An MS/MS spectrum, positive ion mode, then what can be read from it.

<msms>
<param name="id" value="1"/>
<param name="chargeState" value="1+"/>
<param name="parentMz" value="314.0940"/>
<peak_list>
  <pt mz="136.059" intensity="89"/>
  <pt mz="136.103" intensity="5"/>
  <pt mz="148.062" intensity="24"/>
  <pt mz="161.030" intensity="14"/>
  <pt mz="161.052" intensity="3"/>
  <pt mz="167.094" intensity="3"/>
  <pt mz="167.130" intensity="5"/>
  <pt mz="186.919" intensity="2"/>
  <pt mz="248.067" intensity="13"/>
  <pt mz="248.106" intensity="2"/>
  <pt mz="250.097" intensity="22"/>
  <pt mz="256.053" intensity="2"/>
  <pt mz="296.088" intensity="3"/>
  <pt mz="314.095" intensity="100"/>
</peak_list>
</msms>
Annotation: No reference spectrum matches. No confident formula. Observed at 0.4 min.

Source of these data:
MS platform: 6520 Quadrupole Time-of-Flight LC/MS
Sample metadata: medium: A1 medium; extract: ethyl acetate; run type: medium control
Dataset: Salinispora chemotyping project
